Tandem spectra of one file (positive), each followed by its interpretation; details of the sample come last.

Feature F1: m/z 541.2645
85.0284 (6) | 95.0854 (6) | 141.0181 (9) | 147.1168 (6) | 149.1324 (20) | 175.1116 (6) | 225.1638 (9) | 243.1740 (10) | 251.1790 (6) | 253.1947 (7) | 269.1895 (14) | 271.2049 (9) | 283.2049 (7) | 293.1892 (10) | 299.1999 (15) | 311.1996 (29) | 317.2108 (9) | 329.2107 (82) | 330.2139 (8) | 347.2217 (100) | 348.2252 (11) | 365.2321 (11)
Losses from the precursor: C6H8O6 to 365.2321. [M+H]+ of C27H40O11; a weak lead is CC12CCC(OC3OC(C(=O)O)C(O)C(O)C3O)CC1CCC1C2C(=O)CC2(C)C1CCC2(O)C(=O)CO or something close to it. Class: Steroids and steroid derivatives. Estimated probability 0.52. Retention 229 s.
Possible structures for C27H40O11 [M+H]+ (probability): 33% CC12CCC(OC3OC(C(=O)O)C(O)C(O)C3O)CC1CCC1C2C(=O)CC2(C)C1CCC2(O)C(=O)CO | 23% CC12CCC(O)CC1CCC1C2C(=O)CC2(C)C1CCC2(O)C(=O)COC1OC(C(=O)O)C(O)C(O)C1O | 44% something else

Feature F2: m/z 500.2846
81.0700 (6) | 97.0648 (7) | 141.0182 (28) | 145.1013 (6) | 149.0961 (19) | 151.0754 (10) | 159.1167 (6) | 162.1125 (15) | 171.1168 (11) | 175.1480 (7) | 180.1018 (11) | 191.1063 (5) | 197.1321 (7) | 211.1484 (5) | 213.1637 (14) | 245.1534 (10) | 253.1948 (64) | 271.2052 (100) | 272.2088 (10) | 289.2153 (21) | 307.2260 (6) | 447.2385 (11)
[M+NH4]+ of C25H38O9; a weak lead is 11-beta-hydroxyandrosterone-3-glucuronide, CC12CC(O)C3C(CCC4CC(OC5OC(C(=O)O)C(O)C(O)C5O)CCC43C)C1CCC2=O or something close to it. Class: Steroids and steroid derivatives. Estimated probability 0.51. Retention 231 s.
Possible structures for C25H38O9 [M+NH4]+ (probability): 41% 11-beta-hydroxyandrosterone-3-glucuronide, CC12CC(O)C3C(CCC4CC(OC5OC(C(=O)O)C(O)C(O)C5O)CCC43C)C1CCC2=O | 7% CC12CCC3C(CCC4CC(OC5OC(C(=O)O)C(O)C(O)C5O)CC(O)C43C)C1CCC2=O | 52% something else

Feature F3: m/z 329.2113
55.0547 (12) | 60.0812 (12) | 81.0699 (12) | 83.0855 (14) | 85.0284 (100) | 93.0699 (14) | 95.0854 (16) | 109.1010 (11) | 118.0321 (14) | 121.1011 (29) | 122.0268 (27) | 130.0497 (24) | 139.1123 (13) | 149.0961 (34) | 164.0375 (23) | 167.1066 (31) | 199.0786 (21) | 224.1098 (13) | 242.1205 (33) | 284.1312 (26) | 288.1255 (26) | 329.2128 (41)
Best ion formula, uncertain: C21H29O3+. Estimated probability 0.61. Retention 231 s.

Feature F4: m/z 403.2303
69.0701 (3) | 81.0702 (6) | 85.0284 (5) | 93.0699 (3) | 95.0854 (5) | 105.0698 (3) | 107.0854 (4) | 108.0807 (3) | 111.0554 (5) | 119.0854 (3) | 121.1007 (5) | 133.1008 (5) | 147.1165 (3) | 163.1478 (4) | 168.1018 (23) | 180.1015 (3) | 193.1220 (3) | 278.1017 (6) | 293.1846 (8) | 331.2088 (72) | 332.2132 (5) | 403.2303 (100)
Ion C18H36NaO8+, likely [M+Na]+ of C18H36O8; structure open. This scan alone may not settle the call. Estimated probability 0.85. Retention 232 s.
Possible structures for C18H36O8 [M+Na]+ (probability): 27% CCC(C)COCCOCCOCCOCCOCCOCCC(=O)O | 24% CCCCCOCCOCCOCCOCCOCCOCCC(=O)O | 49% something else

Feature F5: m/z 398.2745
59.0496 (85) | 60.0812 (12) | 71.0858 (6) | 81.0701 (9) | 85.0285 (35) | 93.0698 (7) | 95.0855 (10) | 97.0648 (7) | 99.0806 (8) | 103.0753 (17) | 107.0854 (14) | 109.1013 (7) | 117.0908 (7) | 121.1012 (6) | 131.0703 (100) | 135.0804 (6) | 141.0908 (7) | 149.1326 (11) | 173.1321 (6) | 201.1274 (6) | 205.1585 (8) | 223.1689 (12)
Ion C18H40NO8+, likely [M+NH4]+ of C18H36O8; structure open. Class: Organooxygen compounds. This scan alone may not settle the call. Estimated probability 0.88. Retention 232 s.
Possible structures for C18H36O8 [M+NH4]+ (probability): 16% CC(O)COC(C)COC(C)COC(C)COC(C)COC(C)C(=O)O (in silico) | 3% CC(O)COC(C)COC(C)COC(C)C(=O)OC(C)COC(C)CO | 81% something else

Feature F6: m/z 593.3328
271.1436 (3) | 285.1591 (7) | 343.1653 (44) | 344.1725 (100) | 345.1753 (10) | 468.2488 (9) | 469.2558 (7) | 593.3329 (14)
Ion C33H45N4O6+, likely [M+H]+ of C33H44N4O6; structure open. Class: Tetrapyrroles and derivatives. Estimated probability 0.74. Retention 233 s.
Possible structures for C33H44N4O6 [M+H]+ (probability): 16% CCC1=C(C)C(Cc2[nH]c(C=C3N=C(CC4NC(=O)C(C)C4CC)C(C)=C3CCC(=O)O)c(CCC(=O)O)c2C)NC1=O (in silico) | 84% something else

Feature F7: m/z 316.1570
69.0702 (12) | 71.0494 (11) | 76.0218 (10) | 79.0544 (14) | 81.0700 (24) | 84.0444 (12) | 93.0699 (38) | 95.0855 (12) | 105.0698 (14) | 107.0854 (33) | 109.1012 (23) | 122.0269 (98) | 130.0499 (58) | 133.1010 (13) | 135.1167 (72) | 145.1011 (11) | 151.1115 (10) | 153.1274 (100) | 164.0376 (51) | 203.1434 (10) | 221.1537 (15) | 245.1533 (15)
Ion C15H26NO4S+, likely [M+H]+ of C15H25NO4S; structure open. Estimated probability 0.77. Retention 233 s.

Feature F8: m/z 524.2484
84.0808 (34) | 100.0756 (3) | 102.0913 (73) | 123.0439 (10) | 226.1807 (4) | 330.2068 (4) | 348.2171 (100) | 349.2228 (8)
Losses from the precursor: C6H8O6 to 348.2171. Ion C26H38NO10+, likely [M+H]+ of C26H37NO10; structure open. Estimated probability 0.73. Retention 233 s.

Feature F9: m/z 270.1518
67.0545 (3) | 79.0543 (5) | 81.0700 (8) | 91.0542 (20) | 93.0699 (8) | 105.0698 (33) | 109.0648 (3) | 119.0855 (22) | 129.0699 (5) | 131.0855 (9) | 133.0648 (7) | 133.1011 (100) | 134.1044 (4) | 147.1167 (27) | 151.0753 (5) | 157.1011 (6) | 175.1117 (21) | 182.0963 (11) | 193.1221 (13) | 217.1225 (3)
Best ion formula, uncertain: C14H24NO2S+. This ion alone may not settle the call. Estimated probability 0.81. Retention 235 s.

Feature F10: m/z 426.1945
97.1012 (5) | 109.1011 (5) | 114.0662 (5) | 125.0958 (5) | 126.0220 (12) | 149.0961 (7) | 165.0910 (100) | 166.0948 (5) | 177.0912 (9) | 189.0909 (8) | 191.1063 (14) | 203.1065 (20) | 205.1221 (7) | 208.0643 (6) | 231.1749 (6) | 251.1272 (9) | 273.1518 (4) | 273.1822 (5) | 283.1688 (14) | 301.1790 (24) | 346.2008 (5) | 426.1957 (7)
Ion C21H32NO6S+, likely [M+H]+ of C21H31NO6S; structure open. Estimated probability 0.81. Retention 235 s.

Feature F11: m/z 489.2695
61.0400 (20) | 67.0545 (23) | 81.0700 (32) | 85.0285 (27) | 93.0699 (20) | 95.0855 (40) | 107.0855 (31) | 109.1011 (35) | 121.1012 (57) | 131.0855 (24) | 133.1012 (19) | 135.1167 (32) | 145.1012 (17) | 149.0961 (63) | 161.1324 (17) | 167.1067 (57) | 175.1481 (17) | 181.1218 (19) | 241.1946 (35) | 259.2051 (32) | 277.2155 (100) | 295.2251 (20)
Ion C24H41O10+, likely [M+H]+ of C24H40O10; structure open. Class: Fatty Acyls. Estimated probability 0.79. Retention 236 s.

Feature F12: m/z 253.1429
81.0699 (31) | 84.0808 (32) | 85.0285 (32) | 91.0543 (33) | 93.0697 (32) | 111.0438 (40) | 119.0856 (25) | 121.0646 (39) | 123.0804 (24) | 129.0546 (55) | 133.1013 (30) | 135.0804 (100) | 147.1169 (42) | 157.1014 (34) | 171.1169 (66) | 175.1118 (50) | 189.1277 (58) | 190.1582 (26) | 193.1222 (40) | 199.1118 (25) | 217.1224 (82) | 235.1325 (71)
Losses from the precursor: H2O to 235.1325, 2 H2O to 217.1224, C2H4O2 to 193.1222, CH2O2 + H2O to 189.1277. Low-mass fragments fit 147.1169 C11H15+, 135.0804 C9H11O+, 129.0546 C6H9O3+, 91.0543 C7H7+, 84.0808 C5H10N+. Possible markers: 91.0543 (benzyl or tropylium), 84.0808 (lysine or pipecolate immonium). Retention 236 s.

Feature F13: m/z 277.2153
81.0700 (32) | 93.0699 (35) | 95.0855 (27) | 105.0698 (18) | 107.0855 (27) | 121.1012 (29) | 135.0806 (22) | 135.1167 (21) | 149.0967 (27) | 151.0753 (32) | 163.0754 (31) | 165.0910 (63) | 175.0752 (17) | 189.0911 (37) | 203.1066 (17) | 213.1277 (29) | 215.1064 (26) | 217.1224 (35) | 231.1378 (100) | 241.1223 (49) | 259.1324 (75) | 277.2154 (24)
Ion formula C18H29O2+; adduct and structure open. Estimated probability 0.97. Retention 237 s.

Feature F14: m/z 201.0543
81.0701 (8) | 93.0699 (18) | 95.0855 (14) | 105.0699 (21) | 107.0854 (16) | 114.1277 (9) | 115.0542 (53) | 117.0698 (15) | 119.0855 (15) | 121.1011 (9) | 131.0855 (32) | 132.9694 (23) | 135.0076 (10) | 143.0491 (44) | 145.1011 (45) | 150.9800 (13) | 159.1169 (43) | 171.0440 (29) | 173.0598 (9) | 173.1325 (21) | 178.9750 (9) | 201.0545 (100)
Losses from the precursor: CO to 173.0598, CH2O to 171.0440, C3H2O3 to 115.0542. Ion formula C12H9O3+; adduct and structure open. Retention 237 s.

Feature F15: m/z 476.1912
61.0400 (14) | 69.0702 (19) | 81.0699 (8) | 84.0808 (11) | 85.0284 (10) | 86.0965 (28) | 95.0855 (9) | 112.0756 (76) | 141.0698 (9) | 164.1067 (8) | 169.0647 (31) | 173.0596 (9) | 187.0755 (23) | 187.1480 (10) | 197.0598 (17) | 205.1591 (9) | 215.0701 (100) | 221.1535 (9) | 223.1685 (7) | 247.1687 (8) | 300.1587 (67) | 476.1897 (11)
Losses from the precursor: C6H8O6 to 300.1587. Ion C24H30NO9+, likely [M+H]+ of C24H29NO9; structure open. Estimated probability 0.76. Retention 237 s.

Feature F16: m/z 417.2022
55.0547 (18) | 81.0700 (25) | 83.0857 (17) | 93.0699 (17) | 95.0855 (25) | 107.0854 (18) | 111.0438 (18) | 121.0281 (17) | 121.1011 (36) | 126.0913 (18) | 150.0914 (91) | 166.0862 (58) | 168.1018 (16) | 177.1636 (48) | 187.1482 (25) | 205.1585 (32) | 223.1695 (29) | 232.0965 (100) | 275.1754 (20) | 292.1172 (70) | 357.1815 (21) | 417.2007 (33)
Losses from the precursor: C2H4O2 to 357.1815. Low-mass fragments fit 150.0914 C9H12NO+, 126.0913 C7H12NO+, 121.1011 C9H13+, 95.0855 C7H11+, 81.0700 C6H9+. Ranked ion formulas (unconfirmed): C22H29N2O6+, score 0.24. Retention 237 s.

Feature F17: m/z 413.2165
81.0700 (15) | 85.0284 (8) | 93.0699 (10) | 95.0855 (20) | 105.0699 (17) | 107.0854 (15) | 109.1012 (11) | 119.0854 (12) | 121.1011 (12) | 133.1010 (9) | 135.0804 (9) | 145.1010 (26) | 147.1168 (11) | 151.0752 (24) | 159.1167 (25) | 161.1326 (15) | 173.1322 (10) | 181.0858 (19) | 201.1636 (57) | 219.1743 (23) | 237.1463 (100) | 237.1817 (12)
Ion C21H33O8+, likely [M+H]+ of C21H32O8; structure open. Estimated probability 0.76. Retention 238 s.

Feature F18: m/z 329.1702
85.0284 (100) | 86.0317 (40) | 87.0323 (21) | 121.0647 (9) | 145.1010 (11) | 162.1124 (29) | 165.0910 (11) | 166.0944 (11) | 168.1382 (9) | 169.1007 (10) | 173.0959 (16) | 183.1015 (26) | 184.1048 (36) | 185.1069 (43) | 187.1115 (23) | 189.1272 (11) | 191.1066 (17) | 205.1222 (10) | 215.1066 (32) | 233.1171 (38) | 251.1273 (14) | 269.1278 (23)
Low-mass fragments fit 168.1382 C10H18NO+, 162.1124 C7H16NO3+, 121.0647 C8H9O+, 85.0284 C4H5O2+. Retention 238 s.

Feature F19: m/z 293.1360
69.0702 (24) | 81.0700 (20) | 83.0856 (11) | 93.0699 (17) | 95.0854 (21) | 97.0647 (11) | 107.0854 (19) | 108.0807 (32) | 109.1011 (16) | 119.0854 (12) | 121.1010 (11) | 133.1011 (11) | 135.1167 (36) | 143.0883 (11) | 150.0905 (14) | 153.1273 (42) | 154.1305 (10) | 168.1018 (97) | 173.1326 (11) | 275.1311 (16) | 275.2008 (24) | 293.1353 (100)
Best ion formula, uncertain: C14H22NaO5+. This ion alone may not settle the call. Estimated probability 0.84. Retention 238 s.

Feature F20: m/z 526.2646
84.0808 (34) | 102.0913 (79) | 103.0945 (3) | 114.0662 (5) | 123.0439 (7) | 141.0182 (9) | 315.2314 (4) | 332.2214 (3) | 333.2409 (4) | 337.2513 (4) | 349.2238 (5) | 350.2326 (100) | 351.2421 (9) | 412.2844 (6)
Losses from the precursor: C6H8O6 to 350.2326. Best ion formula, uncertain: C26H40NO10+. The call may need more than this one scan. Estimated probability 0.69. Retention 239 s.

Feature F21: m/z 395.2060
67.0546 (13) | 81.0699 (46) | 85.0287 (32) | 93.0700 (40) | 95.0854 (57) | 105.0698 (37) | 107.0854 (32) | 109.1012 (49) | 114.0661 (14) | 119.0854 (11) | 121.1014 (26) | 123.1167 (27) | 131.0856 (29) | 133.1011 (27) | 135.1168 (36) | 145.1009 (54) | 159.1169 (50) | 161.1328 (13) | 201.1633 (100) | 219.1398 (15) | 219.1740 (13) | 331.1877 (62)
Losses from the precursor: C6H8O6 to 219.1740. Low-mass fragments fit 159.1169 C12H15+, 145.1009 C11H13+, 109.1012 C8H13+, 95.0854 C7H11+, 81.0699 C6H9+. Retention 239 s.

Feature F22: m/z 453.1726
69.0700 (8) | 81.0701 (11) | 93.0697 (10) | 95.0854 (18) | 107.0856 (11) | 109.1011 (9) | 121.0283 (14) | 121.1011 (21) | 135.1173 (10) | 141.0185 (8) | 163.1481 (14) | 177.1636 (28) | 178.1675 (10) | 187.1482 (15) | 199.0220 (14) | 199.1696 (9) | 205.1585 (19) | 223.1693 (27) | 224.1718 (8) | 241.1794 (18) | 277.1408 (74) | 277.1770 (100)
Losses from the precursor: C6H8O6 to 277.1408. Best ion formula, uncertain: C22H29O10+. This scan alone may not settle the call. Estimated probability 0.61. Retention 240 s.

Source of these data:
Species: Homo sapiens
Acquired on: Q Exactive
This injection: material: urine; method: C18 RP-UHPLC, positive mode, Q Exactive; clinical group: type 1 diabetes, overweight
Data set: IIN - Seed Urine Data
Keywords: Urine, Diabetes, Human
Repository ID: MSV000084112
